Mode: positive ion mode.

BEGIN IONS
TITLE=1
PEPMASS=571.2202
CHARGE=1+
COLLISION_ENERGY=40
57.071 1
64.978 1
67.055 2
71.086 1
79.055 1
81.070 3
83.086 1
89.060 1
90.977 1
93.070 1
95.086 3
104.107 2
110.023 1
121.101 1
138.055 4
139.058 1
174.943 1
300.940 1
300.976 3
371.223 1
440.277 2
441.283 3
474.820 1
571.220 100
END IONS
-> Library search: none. Formula: undetermined. Fragments with one fitting formula: 121.101 C9H13+, 104.107 C5H14NO+, 95.086 C7H11+, 93.070 C7H9+, 89.060 C4H9O2+, 83.086 C6H11+, 81.070 C6H9+, 79.055 C6H7+, 71.086 C5H11+, 67.055 C5H7+, 57.071 C4H9+. Commonly read as 104.107 (choline), 89.060 (polyethylene glycol unit), though other structures fit. RT 10.7 min.

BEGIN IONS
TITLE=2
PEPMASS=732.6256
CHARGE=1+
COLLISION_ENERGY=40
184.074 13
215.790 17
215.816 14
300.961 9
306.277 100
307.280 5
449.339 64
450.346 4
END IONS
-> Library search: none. Formula candidates: C44H82N3O5+ 0.35. RT 10.5 min.

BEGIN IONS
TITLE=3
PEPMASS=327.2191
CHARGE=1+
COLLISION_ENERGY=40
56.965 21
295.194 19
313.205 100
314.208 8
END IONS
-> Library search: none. Formula candidates: C18H32ClN2O+ 0.09. Losses from the precursor: CH4O to 295.194. RT 10.5 min.

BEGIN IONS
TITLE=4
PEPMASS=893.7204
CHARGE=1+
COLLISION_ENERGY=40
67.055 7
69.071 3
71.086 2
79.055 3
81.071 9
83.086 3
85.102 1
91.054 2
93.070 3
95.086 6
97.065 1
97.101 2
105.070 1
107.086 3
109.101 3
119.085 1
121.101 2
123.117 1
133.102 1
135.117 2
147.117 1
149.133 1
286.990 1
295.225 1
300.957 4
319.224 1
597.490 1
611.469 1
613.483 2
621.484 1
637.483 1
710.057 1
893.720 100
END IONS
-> Tentative composition C55H98NaO7+. RT 10.6 min.
Peak assignments: 67.055 C5H7+; 69.071 C5H9+; 71.086 C5H11+; 79.055 C6H7+; 81.071 C6H9+; 83.086 C6H11+; 85.102 C6H13+; 91.054 C7H7+; 93.070 C7H9+; 95.086 C7H11+; 97.065 C6H9O+; 97.101 C7H13+; 105.070 C8H9+; 107.086 C8H11+; 109.101 C8H13+; 119.085 C9H11+; 121.101 C9H13+; 123.117 C9H15+; 133.102 C10H13+; 135.117 C10H15+; 147.117 C11H15+; 149.133 C11H17+; 295.225 C16H32NaO3+; 319.224 C18H32NaO3+; 597.490 C39H65O4+; 637.483 C39H66NaO5+; 893.720 C55H98NaO7+ precursor

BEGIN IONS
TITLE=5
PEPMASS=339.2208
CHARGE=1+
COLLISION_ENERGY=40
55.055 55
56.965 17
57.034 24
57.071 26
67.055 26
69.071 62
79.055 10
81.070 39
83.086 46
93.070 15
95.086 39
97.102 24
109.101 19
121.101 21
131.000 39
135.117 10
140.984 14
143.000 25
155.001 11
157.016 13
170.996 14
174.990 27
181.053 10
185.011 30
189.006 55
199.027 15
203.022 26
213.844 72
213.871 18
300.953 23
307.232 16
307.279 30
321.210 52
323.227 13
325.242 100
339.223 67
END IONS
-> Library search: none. Formula: undetermined. Losses from the precursor: H2O to 321.210. Fragments with one fitting formula: 135.117 C10H15+, 121.101 C9H13+, 109.101 C8H13+, 97.102 C7H13+, 95.086 C7H11+, 93.070 C7H9+, 83.086 C6H11+, 81.070 C6H9+, 79.055 C6H7+, 69.071 C5H9+, 67.055 C5H7+, 57.071 C4H9+, 57.034 C3H5O+. RT 10.6 min.

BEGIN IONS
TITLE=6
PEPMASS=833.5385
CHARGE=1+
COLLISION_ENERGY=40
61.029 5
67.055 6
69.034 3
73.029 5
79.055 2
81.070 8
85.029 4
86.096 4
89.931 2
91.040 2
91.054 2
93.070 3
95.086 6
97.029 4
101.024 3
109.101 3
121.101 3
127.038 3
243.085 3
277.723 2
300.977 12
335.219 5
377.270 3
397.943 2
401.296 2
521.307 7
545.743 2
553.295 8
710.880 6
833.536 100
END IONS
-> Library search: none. Formula: undetermined. Fragments with one fitting formula: 121.101 C9H13+, 101.024 C4H5O3+, 97.029 C5H5O2+, 95.086 C7H11+, 93.070 C7H9+, 91.054 C7H7+, 91.040 C3H7O3+, 86.096 C5H12N+, 85.029 C4H5O2+, 81.070 C6H9+, 79.055 C6H7+, 73.029 C3H5O2+, 69.034 C4H5O+, 67.055 C5H7+, 61.029 C2H5O2+. Commonly read as 91.054 (benzyl or tropylium), 86.096 (leucine or isoleucine immonium), though other structures fit. RT 10.7 min.

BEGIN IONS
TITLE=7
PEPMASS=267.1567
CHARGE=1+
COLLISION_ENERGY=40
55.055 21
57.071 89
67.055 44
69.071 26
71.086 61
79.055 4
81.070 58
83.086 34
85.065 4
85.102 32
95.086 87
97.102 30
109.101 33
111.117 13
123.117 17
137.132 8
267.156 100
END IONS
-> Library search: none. Formula: undetermined. Fragments with one fitting formula: 137.132 C10H17+, 123.117 C9H15+, 111.117 C8H15+, 109.101 C8H13+, 97.102 C7H13+, 95.086 C7H11+, 85.102 C6H13+, 83.086 C6H11+, 81.070 C6H9+, 71.086 C5H11+, 69.071 C5H9+, 67.055 C5H7+, 57.071 C4H9+, 55.055 C4H7+. The spectrum may be mixed. RT 10.7 min.

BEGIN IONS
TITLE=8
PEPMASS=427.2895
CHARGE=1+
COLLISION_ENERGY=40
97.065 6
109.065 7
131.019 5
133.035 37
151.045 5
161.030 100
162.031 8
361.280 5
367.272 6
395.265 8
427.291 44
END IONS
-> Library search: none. Formula: undetermined. Fragments with one fitting formula: 109.065 C7H9O+, 97.065 C6H9O+. RT 10.7 min.

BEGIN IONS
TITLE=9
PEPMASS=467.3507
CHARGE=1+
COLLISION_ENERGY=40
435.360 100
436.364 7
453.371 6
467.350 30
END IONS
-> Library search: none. Formula candidates: C24H52O6P+ 0.25. The spectrum may be mixed. RT 10.6 min.

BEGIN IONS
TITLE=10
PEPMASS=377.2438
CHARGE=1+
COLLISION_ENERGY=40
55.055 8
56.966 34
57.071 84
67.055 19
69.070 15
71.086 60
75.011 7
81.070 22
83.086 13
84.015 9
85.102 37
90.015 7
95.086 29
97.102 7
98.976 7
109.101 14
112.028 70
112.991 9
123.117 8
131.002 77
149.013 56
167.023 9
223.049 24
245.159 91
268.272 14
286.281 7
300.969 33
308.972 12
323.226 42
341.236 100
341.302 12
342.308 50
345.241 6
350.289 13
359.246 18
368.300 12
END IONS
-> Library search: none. Formula: undetermined. Fragments with one fitting formula: 123.117 C9H15+, 109.101 C8H13+, 97.102 C7H13+, 95.086 C7H11+, 85.102 C6H13+, 83.086 C6H11+, 81.070 C6H9+, 71.086 C5H11+, 69.070 C5H9+, 67.055 C5H7+. The spectrum may be mixed. RT 10.7 min.

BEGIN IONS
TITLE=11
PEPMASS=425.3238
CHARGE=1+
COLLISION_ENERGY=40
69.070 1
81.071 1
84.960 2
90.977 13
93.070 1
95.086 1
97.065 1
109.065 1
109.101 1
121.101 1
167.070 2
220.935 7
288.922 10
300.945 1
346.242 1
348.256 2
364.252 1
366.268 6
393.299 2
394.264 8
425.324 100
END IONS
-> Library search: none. Formula: undetermined. Losses from the precursor: CH4O to 393.299. Fragments with one fitting formula: 109.101 C8H13+, 95.086 C7H11+, 93.070 C7H9+, 81.071 C6H9+. RT 10.8 min.

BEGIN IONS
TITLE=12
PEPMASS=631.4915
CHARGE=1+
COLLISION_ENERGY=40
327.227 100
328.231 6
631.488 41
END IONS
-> The ion is C37H68NaO6+. A better scan would help confirm this. The spectrum may be mixed. RT 10.6 min.

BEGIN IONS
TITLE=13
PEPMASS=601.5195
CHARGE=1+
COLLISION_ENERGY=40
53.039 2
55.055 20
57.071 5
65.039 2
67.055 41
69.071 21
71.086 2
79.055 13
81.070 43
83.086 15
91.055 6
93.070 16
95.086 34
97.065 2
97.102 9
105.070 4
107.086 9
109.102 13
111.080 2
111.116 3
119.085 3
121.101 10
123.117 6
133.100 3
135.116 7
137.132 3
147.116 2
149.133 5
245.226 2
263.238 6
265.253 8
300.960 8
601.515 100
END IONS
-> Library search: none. Formula candidates: C39H69O4+ 0.90. If right, neutral C39H68O4, [M+H]+. Assuming C39H69O4+: fragments: 265.253 C18H33O+, 263.238 C18H31O+, 149.133 C11H17+, 147.116 C11H15+, 135.116 C10H15+, 123.117 C9H15+, 121.101 C9H13+, 111.080 C7H11O+, 109.102 C8H13+, 107.086 C8H11+, 105.070 C8H9+, 97.102 C7H13+, 97.065 C6H9O+, 95.086 C7H11+, 93.070 C7H9+, 91.055 C7H7+, 83.086 C6H11+, 81.070 C6H9+, 79.055 C6H7+, 71.086 C5H11+, 69.071 C5H9+, 67.055 C5H7+, 65.039 C5H5+, 57.071 C4H9+, 55.055 C4H7+, 53.039 C4H5+. RT 10.5 min.

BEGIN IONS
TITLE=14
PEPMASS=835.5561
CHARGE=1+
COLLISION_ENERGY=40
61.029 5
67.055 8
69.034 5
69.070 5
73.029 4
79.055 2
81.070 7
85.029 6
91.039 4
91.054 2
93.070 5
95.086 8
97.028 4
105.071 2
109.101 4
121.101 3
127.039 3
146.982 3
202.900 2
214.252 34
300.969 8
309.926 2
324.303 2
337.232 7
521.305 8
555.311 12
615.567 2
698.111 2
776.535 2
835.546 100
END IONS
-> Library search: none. Formula: undetermined. Fragments with one fitting formula: 127.039 C6H7O3+, 121.101 C9H13+, 109.101 C8H13+, 97.028 C5H5O2+, 95.086 C7H11+, 93.070 C7H9+, 91.054 C7H7+, 91.039 C3H7O3+, 85.029 C4H5O2+, 81.070 C6H9+, 79.055 C6H7+, 73.029 C3H5O2+, 69.070 C5H9+, 69.034 C4H5O+, 67.055 C5H7+, 61.029 C2H5O2+. RT 10.8 min.

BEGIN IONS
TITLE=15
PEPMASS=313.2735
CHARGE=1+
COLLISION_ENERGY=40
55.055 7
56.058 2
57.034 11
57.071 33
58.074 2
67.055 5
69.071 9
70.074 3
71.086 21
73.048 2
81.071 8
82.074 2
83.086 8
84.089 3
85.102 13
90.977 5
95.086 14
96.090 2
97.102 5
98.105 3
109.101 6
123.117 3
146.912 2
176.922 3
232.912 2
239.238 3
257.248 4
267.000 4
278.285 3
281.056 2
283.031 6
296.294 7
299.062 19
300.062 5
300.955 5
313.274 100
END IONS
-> Probably MG 16:0, C19H38O4, as [M+H-H2O]+. RT 10.8 min.
Peak assignments: 55.055 C4H7+; 57.034 C3H5O+; 57.071 C4H9+; 67.055 C5H7+; 69.071 C5H9+; 71.086 C5H11+; 81.071 C6H9+; 83.086 C6H11+; 85.102 C6H13+; 95.086 C7H11+; 97.102 C7H13+; 109.101 C8H13+; 123.117 C9H15+; 239.238 C16H31O+ loss of C3H6O2; 257.248 C16H33O2+ loss of C3H4O; 313.274 C19H37O3+ precursor

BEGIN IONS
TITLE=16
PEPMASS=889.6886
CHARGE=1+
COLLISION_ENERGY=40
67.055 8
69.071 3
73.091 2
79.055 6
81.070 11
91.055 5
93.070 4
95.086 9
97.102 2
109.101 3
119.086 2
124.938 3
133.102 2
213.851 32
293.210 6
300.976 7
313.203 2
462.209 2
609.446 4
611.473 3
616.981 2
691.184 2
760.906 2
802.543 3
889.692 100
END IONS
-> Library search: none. Formula: undetermined. Fragments with one fitting formula: 133.102 C10H13+, 119.086 C9H11+, 109.101 C8H13+, 97.102 C7H13+, 95.086 C7H11+, 93.070 C7H9+, 91.055 C7H7+, 81.070 C6H9+, 79.055 C6H7+, 69.071 C5H9+, 67.055 C5H7+. RT 10.6 min.

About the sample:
Organism or sample type: Triticum aestivum
MS platform: Thermo Q Exactive HF-X Orbitrap
Material: grain
Strain: Zhoumai 22
Method: positive polarity, C18
Extract: 80% methanol
Sample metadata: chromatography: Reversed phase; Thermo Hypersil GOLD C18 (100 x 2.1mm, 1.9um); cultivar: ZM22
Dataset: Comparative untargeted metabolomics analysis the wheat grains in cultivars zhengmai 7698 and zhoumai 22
